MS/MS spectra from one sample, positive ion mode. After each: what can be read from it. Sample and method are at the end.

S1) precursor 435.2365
(81.0702, 32) C6H9+
(91.0544, 36) C7H7+
(93.0700, 37) C7H9+
(95.0491, 39) C6H7O+
(95.0854, 25) C7H11+
(97.0649, 24) C6H9O+
(99.0442, 43) C5H7O2+
(105.0700, 28) C8H9+
(107.0857, 42) C8H11+
(109.0649, 31) C7H9O+
(111.0806, 26) C7H11O+
(119.0857, 24) C9H11+
(121.0649, 60) C8H9O+
(121.1013, 26) C9H13+
(123.0807, 36) C8H11O+
(125.0600, 33) C7H9O2+
(125.0964, 45) C8H13O+
(135.0804, 27) C9H11O+
(137.0598, 23) C8H9O2+
(139.0757, 25) C8H11O2+
(149.0600, 73) C9H9O2+
(149.0962, 33) C10H13O+
(151.0757, 24) C9H11O2+
(153.0913, 27) C9H13O2+
(165.0914, 28) C10H13O2+
(167.0706, 105) C9H11O3+
(177.0548, 69) C10H9O3+
(181.0500, 40) C9H9O4+
(181.0856, 35) C10H13O3+
(209.0810, 71) C11H13O4+
(209.1172, 23) C12H17O3+
(335.1830, 35) C17H28NaO5+
(377.2332, 74) C22H33O5+ (loss of H3NaO2)
(417.2163, 40)
(417.2651, 38)
(435.2354, 999) precursor
Annotation: Tentative composition C22H36NaO7+. Confidence 0.56. Elutes at 572 s.

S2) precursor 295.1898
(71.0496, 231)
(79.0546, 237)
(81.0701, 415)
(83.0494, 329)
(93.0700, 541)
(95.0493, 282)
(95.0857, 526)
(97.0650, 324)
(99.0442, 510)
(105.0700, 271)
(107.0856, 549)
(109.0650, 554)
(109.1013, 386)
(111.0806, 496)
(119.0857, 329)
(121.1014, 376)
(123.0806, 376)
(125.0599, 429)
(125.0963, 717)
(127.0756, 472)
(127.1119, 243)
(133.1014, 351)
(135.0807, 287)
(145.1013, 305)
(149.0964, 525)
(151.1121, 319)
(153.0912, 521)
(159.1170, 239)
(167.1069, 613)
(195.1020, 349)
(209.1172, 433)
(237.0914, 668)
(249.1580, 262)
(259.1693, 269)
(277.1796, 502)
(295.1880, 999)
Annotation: Losses from the precursor: H2O to 277.1796, 2 H2O to 259.1693. By mass alone: 159.1170 C12H15+, 151.1121 C10H15O+, 149.0964 C10H13O+, 145.1013 C11H13+, 135.0807 C9H11O+, 133.1014 C10H13+, 127.1119 C8H15O+, 127.0756 C7H11O2+, 125.0963 C8H13O+, 125.0599 C7H9O2+, 123.0806 C8H11O+, 121.1014 C9H13+, 119.0857 C9H11+, 111.0806 C7H11O+, 109.1013 C8H13+, 109.0650 C7H9O+, 107.0856 C8H11+, 105.0700 C8H9+, 99.0442 C5H7O2+, 97.0650 C6H9O+, 95.0857 C7H11+, 95.0493 C6H7O+, 93.0700 C7H9+, 83.0494 C5H7O+, 81.0701 C6H9+, 79.0546 C6H7+, 71.0496 C4H7O+. Elutes at 569 s.

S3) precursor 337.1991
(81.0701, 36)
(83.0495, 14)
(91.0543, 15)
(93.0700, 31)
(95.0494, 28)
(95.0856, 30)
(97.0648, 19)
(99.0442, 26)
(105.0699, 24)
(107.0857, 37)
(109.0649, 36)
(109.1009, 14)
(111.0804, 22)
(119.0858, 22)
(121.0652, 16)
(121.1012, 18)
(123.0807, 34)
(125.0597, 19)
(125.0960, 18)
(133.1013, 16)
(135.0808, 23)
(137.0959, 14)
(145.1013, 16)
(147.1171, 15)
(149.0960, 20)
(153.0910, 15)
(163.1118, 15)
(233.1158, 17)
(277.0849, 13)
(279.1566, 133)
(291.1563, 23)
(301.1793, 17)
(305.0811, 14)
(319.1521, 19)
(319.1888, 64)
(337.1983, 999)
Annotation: Ranked ion formulas (unconfirmed): C17H30NaO5+, score 0.52. The first would be C17H30O5 as [M+Na]+. Assuming C17H30NaO5+: assigned ions: 319.1888 C17H28NaO4+, 291.1563 C15H24NaO4+, 279.1566 C14H24NaO4+, 233.1158 C12H18NaO3+, 163.1118 C11H15O+, 153.0910 C9H13O2+, 149.0960 C10H13O+, 147.1171 C11H15+, 145.1013 C11H13+, 137.0959 C9H13O+, 135.0808 C9H11O+, 133.1013 C10H13+, 125.0960 C8H13O+, 125.0597 C7H9O2+, 123.0807 C8H11O+, 121.1012 C9H13+, 121.0652 C8H9O+, 119.0858 C9H11+, 111.0804 C7H11O+, 109.1009 C8H13+, 109.0649 C7H9O+, 107.0857 C8H11+, 105.0699 C8H9+, 99.0442 C5H7O2+, 97.0648 C6H9O+, 95.0856 C7H11+, 95.0494 C6H7O+, 93.0700 C7H9+, 91.0543 C7H7+, 83.0495 C5H7O+, 81.0701 C6H9+. Losses from the precursor: H2O to 319.1888, 2 H2O to 301.1793, C2H6O to 291.1563. Elutes at 571 s.

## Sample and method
Organism: Solanum lycopersicum
MS platform: Q Exactive
Material: Placenta
Method: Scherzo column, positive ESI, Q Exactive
Extract: methanol-water (1:1)
Dataset: Tomato Endophyte Positive Mode
Accession: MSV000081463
